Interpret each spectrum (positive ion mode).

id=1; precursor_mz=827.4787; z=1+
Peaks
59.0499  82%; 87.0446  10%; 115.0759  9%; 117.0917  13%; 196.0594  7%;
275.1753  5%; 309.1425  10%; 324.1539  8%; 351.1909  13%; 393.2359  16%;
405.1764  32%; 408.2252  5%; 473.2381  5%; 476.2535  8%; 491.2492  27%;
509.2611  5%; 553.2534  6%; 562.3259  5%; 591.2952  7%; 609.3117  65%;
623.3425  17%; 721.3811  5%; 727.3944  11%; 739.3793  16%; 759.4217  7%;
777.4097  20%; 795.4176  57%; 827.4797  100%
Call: By mass alone: 117.0917 C6H13O2+, 115.0759 C6H11O2+, 87.0446 C4H7O2+. Formula: undetermined. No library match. RT 11.8 min.

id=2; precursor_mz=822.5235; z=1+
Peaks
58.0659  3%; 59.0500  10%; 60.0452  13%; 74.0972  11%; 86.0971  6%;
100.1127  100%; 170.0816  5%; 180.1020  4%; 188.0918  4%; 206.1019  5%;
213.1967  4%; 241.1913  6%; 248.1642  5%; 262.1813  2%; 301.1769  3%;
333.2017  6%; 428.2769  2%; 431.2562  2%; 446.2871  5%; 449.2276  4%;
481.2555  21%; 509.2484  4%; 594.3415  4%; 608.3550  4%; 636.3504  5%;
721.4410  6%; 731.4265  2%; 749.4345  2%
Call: By mass alone: 100.1127 C6H14N+, 86.0971 C5H12N+, 74.0972 C4H12N+. Formula: undetermined. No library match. RT 11.8 min.

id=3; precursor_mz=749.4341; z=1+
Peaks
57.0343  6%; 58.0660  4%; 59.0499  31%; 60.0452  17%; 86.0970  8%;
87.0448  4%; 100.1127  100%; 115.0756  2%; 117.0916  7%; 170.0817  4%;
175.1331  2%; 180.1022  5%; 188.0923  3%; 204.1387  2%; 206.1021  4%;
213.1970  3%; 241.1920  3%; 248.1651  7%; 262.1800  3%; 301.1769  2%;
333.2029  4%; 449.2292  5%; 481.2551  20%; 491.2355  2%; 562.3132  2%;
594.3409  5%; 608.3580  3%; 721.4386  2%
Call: By mass alone: 117.0916 C6H13O2+, 100.1127 C6H14N+, 86.0970 C5H12N+. Formula: undetermined. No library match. RT 11.8 min.

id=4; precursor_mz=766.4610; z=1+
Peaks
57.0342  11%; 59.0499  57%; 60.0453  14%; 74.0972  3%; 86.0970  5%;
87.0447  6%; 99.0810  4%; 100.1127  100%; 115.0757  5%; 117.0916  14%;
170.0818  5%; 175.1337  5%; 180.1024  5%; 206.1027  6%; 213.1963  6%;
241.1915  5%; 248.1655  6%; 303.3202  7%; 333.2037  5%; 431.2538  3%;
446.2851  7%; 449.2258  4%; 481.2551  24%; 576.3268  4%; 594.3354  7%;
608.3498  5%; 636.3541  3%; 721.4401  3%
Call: By mass alone: 170.0818 C8H12NO3+, 117.0916 C6H13O2+, 115.0757 C6H11O2+, 100.1127 C6H14N+, 87.0447 C4H7O2+, 86.0970 C5H12N+. Formula: undetermined. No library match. RT 11.8 min.

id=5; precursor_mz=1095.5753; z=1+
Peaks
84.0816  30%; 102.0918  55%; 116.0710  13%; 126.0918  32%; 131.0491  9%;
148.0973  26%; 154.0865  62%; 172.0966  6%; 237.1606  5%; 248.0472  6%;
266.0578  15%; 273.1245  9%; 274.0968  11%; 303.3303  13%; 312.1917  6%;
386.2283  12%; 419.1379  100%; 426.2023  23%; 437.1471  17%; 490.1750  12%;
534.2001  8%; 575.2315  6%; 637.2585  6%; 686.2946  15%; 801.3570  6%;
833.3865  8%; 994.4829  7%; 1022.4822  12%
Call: By mass alone: 154.0865 C8H12NO2+, 148.0973 C6H14NO3+, 126.0918 C7H12NO+, 116.0710 C5H10NO2+, 102.0918 C5H12NO+, 84.0816 C5H10N+. Commonly read as 84.0816 (lysine or pipecolate immonium), though other structures fit. Formula: undetermined. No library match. RT 11.8 min.

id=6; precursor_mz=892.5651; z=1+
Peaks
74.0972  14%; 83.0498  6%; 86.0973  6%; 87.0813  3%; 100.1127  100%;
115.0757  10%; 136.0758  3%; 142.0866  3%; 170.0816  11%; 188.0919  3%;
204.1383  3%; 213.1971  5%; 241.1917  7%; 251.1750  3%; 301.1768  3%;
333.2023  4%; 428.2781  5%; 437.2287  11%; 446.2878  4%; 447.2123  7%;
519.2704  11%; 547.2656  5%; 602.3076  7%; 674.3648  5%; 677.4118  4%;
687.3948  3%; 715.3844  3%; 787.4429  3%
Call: By mass alone: 170.0816 C8H12NO3+, 115.0757 C6H11O2+, 100.1127 C6H14N+, 83.0498 C5H7O+, 74.0972 C4H12N+. Formula: undetermined. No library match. RT 11.8 min.

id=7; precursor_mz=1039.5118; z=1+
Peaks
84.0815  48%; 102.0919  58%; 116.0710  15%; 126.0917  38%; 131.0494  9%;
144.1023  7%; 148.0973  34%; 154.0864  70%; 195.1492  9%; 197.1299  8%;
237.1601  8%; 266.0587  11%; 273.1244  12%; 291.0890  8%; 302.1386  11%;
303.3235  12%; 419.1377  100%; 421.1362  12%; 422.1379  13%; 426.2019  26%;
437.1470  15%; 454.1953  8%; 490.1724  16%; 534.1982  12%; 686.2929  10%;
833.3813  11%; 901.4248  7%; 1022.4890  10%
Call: By mass alone: 154.0864 C8H12NO2+, 148.0973 C6H14NO3+, 144.1023 C7H14NO2+, 131.0494 C9H7O+, 126.0917 C7H12NO+, 116.0710 C5H10NO2+, 102.0919 C5H12NO+, 84.0815 C5H10N+. Commonly read as 84.0815 (lysine or pipecolate immonium), though other structures fit. Formula: undetermined. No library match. RT 11.8 min.

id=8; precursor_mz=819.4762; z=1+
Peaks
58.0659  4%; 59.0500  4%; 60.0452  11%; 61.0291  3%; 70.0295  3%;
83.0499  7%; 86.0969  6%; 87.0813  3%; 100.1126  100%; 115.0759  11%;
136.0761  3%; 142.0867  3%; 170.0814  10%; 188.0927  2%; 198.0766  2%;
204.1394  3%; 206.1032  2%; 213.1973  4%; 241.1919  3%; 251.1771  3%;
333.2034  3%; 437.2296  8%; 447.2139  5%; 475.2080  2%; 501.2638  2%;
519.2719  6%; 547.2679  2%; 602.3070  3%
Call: By mass alone: 170.0814 C8H12NO3+, 115.0759 C6H11O2+, 100.1126 C6H14N+, 86.0969 C5H12N+, 83.0499 C5H7O+. Formula: undetermined. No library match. RT 11.8 min.

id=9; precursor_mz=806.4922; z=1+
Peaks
57.0343  3%; 58.0659  5% "C3H8N+"; 59.0499  21% "C3H7O+"; 60.0452  13% "C2H6NO+"; 86.0972  6% "C5H12N+";
87.0449  3%; 100.1126  100% "C6H14N+"; 101.1159  2%; 117.0911  5% "C6H13O2+"; 128.1074  2%;
170.0814  4% "C8H12NO3+"; 188.0915  4%; 202.1229  2%; 206.1016  6%; 213.1970  3%;
220.1345  6% "C13H18NO2+"; 241.1913  5% "C13H25N2O2+"; 288.1951  7%; 301.1742  3%; 302.2123  3%;
319.1879  3%; 333.2017  5%; 446.2871  3%; 503.2729  3%; 521.2865  21%;
634.3652  4%; 648.3842  4%; 761.4722  3%
Call: Tentative composition C41H68N5O11+. Estimated probability 0.58. RT 11.8 min.

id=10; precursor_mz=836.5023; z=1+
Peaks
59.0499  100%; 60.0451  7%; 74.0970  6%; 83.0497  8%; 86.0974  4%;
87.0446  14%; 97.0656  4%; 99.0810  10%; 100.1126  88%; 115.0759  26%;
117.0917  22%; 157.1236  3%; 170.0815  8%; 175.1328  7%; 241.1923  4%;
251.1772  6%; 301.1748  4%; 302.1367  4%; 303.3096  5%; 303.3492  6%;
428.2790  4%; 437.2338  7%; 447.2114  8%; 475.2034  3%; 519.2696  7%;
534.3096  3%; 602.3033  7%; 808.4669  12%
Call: By mass alone: 170.0815 C8H12NO3+, 117.0917 C6H13O2+, 115.0759 C6H11O2+, 100.1126 C6H14N+, 99.0810 C6H11O+, 87.0446 C4H7O2+, 83.0497 C5H7O+, 74.0970 C4H12N+, 60.0451 C2H6NO+. Formula: undetermined. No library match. RT 11.9 min.

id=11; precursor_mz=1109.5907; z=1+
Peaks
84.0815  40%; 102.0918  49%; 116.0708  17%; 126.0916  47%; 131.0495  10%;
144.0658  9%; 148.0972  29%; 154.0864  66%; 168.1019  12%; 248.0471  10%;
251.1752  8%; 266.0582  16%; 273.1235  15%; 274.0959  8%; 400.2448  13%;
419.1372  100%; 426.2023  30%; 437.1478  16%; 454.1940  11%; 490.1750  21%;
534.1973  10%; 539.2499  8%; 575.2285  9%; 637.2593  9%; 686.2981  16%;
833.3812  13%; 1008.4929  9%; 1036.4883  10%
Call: By mass alone: 148.0972 C6H14NO3+, 144.0658 C6H10NO3+, 126.0916 C7H12NO+, 116.0708 C5H10NO2+, 102.0918 C5H12NO+, 84.0815 C5H10N+. Commonly read as 84.0815 (lysine or pipecolate immonium), though other structures fit. Formula: undetermined. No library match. RT 11.9 min.

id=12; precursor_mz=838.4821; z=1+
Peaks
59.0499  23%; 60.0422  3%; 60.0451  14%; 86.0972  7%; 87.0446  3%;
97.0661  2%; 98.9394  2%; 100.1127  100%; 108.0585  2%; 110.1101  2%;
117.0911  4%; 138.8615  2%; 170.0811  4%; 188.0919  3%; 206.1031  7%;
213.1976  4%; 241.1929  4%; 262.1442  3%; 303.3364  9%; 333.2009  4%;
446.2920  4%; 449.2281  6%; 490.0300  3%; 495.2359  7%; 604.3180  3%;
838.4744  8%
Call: By mass alone: 100.1127 C6H14N+, 86.0972 C5H12N+. Formula: undetermined. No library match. RT 12.0 min.

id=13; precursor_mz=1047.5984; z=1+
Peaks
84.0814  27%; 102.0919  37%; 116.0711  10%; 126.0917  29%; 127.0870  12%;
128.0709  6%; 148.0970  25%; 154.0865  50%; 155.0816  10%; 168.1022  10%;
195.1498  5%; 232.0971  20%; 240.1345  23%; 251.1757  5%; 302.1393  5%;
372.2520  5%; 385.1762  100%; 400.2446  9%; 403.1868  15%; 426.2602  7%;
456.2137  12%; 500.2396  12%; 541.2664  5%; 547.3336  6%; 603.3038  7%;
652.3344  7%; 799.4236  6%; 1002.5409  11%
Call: By mass alone: 154.0865 C8H12NO2+, 148.0970 C6H14NO3+, 128.0709 C6H10NO2+, 127.0870 C6H11N2O+, 126.0917 C7H12NO+, 116.0711 C5H10NO2+, 102.0919 C5H12NO+, 84.0814 C5H10N+. Commonly read as 84.0814 (lysine or pipecolate immonium), though other structures fit. Formula: undetermined. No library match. RT 12.0 min.

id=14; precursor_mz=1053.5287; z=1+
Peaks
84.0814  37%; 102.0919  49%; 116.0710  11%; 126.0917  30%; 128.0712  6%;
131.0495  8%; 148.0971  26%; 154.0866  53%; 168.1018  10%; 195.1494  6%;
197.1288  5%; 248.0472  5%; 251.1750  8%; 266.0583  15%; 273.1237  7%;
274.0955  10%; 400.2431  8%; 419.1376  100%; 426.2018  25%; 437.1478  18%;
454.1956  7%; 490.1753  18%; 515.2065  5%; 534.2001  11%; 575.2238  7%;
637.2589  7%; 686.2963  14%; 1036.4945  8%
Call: By mass alone: 154.0866 C8H12NO2+, 148.0971 C6H14NO3+, 128.0712 C6H10NO2+, 126.0917 C7H12NO+, 116.0710 C5H10NO2+, 102.0919 C5H12NO+, 84.0814 C5H10N+. Commonly read as 84.0814 (lysine or pipecolate immonium), though other structures fit. Formula: undetermined. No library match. RT 12.1 min.

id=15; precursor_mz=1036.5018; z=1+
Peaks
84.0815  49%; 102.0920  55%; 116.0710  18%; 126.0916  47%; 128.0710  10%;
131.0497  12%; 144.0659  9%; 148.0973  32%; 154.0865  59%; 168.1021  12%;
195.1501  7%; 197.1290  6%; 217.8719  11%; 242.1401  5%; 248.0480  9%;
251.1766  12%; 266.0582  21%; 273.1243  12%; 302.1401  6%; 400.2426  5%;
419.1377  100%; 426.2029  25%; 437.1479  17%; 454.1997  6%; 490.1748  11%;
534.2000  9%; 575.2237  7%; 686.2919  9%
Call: By mass alone: 154.0865 C8H12NO2+, 148.0973 C6H14NO3+, 144.0659 C6H10NO3+, 128.0710 C6H10NO2+, 126.0916 C7H12NO+, 116.0710 C5H10NO2+, 102.0920 C5H12NO+, 84.0815 C5H10N+. Commonly read as 84.0815 (lysine or pipecolate immonium), though other structures fit. Formula: undetermined. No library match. RT 12.1 min.

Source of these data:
Mass spectrometer: Q Exactive HF
Preparation in this study: Methanol extract or standards injected on Kinetex C18 micro-flow column (150x1 mm) with water/acetonitrile 0.1% formic acid gradient; post-column ammonium acetate make-up and chymotrypsin infusion; Q Exactive HF, positive mode.
Run details: run type: standard; material: PAINS compound standards
Data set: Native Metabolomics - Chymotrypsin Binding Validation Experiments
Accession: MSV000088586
